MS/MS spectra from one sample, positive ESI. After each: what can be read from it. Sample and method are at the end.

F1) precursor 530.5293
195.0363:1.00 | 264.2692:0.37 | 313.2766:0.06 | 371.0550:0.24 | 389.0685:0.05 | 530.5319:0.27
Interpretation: Ion formula probably C36H68NO+. A better scan would help confirm this. Some main peaks are unassigned, so the spectrum may be mixed. It comes off at 7.4 min.

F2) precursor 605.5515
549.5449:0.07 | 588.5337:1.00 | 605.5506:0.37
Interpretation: Likely inorganic or metal-containing ion. Estimated probability 0.65. It comes off at 7.4 min.

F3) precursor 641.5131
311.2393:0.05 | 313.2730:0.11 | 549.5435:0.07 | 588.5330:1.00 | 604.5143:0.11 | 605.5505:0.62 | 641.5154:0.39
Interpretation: Ion formula probably C41H69O5+. Some main peaks are unassigned, so the spectrum may be mixed. It comes off at 7.4 min.

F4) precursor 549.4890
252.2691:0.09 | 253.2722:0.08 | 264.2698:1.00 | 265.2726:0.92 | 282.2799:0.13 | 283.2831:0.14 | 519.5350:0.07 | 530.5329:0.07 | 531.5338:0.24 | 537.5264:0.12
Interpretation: Ion formula probably C35H65O4+. Another ion of the same compound would help confirm this. It comes off at 7.4 min.

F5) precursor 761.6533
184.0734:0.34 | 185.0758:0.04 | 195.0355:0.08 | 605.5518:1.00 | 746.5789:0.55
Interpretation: C43H90N2O6P+; most likely C43H89N2O6P as [M+H]+. No structure assigned. Class: Sphingolipids. Estimated probability 0.86. It comes off at 7.4 min.
Peak assignments: m/z 184.0734 C5H15NO4P+

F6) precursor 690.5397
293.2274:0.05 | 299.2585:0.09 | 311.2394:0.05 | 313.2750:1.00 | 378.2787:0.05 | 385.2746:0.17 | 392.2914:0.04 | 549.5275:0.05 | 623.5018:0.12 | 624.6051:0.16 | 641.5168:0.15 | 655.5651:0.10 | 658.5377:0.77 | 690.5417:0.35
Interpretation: Ion formula probably C38H77NO7P+. A better scan would help confirm this. Estimated probability 0.54. It comes off at 7.4 min.
Peak assignments: m/z 690.5417 precursor; m/z 623.5018 C34H72O7P+; m/z 549.5275 C36H69O3+; m/z 313.2750 C19H37O3+; m/z 299.2585 C18H35O3+; m/z 293.2274 C22H29+

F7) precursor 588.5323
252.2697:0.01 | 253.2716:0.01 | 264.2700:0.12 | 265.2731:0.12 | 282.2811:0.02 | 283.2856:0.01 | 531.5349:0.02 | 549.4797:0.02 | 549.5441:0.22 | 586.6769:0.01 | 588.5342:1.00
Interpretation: Ion formula probably C36H71NNaO3+. It comes off at 7.4 min.

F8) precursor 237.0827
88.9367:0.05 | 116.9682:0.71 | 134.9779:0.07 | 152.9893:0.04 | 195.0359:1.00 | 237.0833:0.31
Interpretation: Probably not a sample metabolite as such: calcium adduct ion, CaC8H21O3S+. Estimated probability 0.93. It comes off at 7.4 min.

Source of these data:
Organism: Rattus norvegicus
Preparation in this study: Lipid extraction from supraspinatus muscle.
Material: supraspinatus muscle
Time: 30 days after surgery
Setting: left shoulder
Health: rotator cuff tear
Data set: Metabolomics Workbench ST000666 - GNPS - Rat Rotator Cuff Lipidomics
Keywords: Metabolomics Workbench, ST000666, MS analysis
